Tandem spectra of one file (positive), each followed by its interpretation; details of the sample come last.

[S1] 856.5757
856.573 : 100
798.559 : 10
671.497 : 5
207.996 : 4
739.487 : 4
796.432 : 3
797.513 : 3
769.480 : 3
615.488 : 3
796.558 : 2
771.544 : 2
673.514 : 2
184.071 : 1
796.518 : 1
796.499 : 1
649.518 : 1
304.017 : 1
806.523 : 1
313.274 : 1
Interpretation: The ion is C44H83NNaO13+. This ion alone may not settle the call. Eluted at 5.2 min.

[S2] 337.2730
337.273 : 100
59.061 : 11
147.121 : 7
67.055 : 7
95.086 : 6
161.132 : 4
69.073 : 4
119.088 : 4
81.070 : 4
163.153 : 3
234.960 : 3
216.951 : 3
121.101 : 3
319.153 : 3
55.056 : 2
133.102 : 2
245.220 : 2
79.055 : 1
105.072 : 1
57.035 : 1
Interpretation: The ion is C21H37O3+. May be an in-source fragment. Eluted at 5.2 min.

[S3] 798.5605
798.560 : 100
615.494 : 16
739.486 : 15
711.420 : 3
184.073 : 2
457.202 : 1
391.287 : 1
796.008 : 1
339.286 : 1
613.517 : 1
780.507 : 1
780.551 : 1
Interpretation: Likely the lipid PC 34:1;O (C42H82NO9P, [M+Na]+). Estimated probability 0.80. Eluted at 5.3 min.
Peaks: 798.560 C42H82NNaO9P+ (precursor); 780.551 C42H80NNaO8P+ (loss of H2O); 739.486 C39H73NaO9P+ (loss of C3H9N)

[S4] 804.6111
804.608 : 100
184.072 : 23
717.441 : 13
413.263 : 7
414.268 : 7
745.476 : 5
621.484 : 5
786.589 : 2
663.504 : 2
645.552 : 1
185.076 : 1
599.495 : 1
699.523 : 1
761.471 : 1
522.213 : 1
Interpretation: A weak lead: PC 36:1;O, C44H86NO9P, [M+H]+. This scan alone may not settle the call. Estimated probability 0.66. Eluted at 5.4 min.
Peaks: 804.608 C44H87NO9P+ (precursor); 621.484 C34H70O7P+; 413.263 C19H42O7P+; 184.072 C5H15NO4P+

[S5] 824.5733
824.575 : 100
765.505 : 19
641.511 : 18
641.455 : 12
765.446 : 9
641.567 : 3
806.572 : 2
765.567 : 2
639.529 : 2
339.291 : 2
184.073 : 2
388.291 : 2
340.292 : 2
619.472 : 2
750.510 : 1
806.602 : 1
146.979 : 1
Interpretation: A weak lead: PC 36:2;O, C44H84NO9P, [M+Na]+. Estimated probability 0.67. Eluted at 5.4 min.
Peaks: 824.575 C44H84NNaO9P+ (precursor); 765.505 C41H75NaO9P+ (loss of C3H9N); 641.567 C39H77O6+; 388.291 C19H44NNaO3P+

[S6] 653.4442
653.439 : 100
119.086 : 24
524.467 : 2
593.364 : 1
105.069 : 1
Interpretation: Ion formula probably C40H61O7+. This ion alone may not settle the call. Estimated probability 0.63. Eluted at 5.4 min.
Peaks: 653.439 C40H61O7+ (precursor); 119.086 C9H11+; 105.069 C8H9+

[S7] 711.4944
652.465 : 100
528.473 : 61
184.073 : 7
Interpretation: Ion formula probably C42H67N2O7+. This ion alone may not settle the call. Estimated probability 0.61. Eluted at 5.4 min.
Peaks: 652.465 C41H64O6+•

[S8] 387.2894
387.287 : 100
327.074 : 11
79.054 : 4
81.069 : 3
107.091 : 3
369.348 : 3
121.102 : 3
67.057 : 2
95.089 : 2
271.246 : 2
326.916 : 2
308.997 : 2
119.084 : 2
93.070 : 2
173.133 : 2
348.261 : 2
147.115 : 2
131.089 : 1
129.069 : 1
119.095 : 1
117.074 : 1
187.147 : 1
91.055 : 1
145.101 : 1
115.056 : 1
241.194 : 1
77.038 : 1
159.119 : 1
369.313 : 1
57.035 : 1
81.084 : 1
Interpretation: Ion formula probably C25H39O3+. Eluted at 5.5 min.

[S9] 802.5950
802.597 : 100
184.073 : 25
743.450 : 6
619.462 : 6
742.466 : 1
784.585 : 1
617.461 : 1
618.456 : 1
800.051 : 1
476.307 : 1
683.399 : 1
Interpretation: Ion formula probably C44H85NO9P+. Estimated probability 0.64. Eluted at 5.5 min.
Peaks: 802.597 C44H85NO9P+ (precursor); 784.585 C44H83NO8P+ (loss of H2O); 184.073 C5H15NO4P+

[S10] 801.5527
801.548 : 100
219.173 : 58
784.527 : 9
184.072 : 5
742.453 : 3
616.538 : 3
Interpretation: [M+NH4]+ of C48H69N3O6; best candidate, uncertain: Irganox 3114, CC(C)(C)c1cc(Cn2c(=O)n(Cc3cc(C(C)(C)C)c(O)c(C(C)(C)C)c3)c(=O)n(Cc3cc(C(C)(C)C)c(O)c(C(C)(C)C)c3)c2=O)cc(C(C)(C)C)c1O. Likely class: Benzene and substituted derivatives. Estimated probability 0.61. Eluted at 5.7 min.
Peaks: 801.548 C48H73N4O6+ (precursor); 784.527 C48H70N3O6+ (loss of NH3); 219.173 C15H23O+
Structure candidates for C48H69N3O6 [M+NH4]+, most likely first: Irganox 3114, CC(C)(C)c1cc(Cn2c(=O)n(Cc3cc(C(C)(C)C)c(O)c(C(C)(C)C)c3)c(=O)n(Cc3cc(C(C)(C)C)c(O)c(C(C)(C)C)c3)c2=O)cc(C(C)(C)C)c1O (61%); not listed (39%)

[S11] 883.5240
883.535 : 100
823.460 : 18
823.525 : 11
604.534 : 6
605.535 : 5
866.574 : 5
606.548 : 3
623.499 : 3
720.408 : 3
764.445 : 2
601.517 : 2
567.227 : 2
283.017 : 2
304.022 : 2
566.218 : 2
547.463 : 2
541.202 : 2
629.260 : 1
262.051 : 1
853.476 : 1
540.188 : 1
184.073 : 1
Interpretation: Ion formula probably C45H81NaO13P+. This ion alone may not settle the call. Eluted at 5.7 min.

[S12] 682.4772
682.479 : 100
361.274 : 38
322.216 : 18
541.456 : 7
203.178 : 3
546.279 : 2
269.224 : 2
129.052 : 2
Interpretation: Ion formula probably C38H69NO7P+. Eluted at 5.8 min.
Peaks: 682.479 C38H69NO7P+ (precursor); 541.456 C36H61O3+; 361.274 C23H37O3+; 322.216 C22H28NO+; 269.224 C20H29+; 203.178 C15H23+

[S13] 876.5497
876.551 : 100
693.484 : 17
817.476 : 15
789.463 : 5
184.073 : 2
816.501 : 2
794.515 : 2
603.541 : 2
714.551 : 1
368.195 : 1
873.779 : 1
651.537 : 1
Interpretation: C50H80NNaO8P+; most likely C50H80NO8P as [M+Na]+. No structure assigned. Likely class: Glycerophospholipids. Estimated probability 0.81. Eluted at 5.8 min.
Peaks: 876.551 C50H80NNaO8P+ (precursor); 817.476 C47H71NaO8P+ (loss of C3H9N); 816.501 C48H74NaO7P+•; 794.515 C47H73NO7P+ (loss of C3H7NaO); 789.463 C45H69NNaO7P+•

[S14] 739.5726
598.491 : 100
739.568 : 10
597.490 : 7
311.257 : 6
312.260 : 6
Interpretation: Likely the lipid SM 35:1;O2 (C40H81N2O6P, [M+Na]+). Estimated probability 0.88. Eluted at 5.8 min.

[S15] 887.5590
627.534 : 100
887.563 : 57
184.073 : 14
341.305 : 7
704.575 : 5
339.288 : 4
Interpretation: A weak lead: PI 38:4, C47H83O13P, [M+H]+. Estimated probability 0.58. Eluted at 5.8 min.
Peaks: 887.563 C47H84O13P+ (precursor); 627.534 C41H71O4+; 341.305 C21H41O3+; 339.288 C21H39O3+; 184.073 C9H12O4+•

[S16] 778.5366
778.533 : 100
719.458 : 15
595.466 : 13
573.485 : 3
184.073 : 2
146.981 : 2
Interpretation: Ion formula probably C42H78NNaO8P+. Likely class: Glycerophospholipids. Estimated probability 0.51. Eluted at 5.9 min.
Peaks: 778.533 C42H78NNaO8P+ (precursor); 719.458 C39H69NaO8P+ (loss of C3H9N); 146.981 C2H5NaO4P+

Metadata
Organism or sample type: Homo sapiens
Strain: Huh7 Lok cell line
Medium: delipidated serum DMEM
Genotype: GCKR P446L variant overexpression
Time: 24 h
Treatment: oleic acid
Dose: 200 uM
Material: cells
Method: QTOF positive mode
Project: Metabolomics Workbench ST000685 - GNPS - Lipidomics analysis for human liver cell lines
Keywords: Metabolomics Workbench, ST000685, MS analysis
Accession: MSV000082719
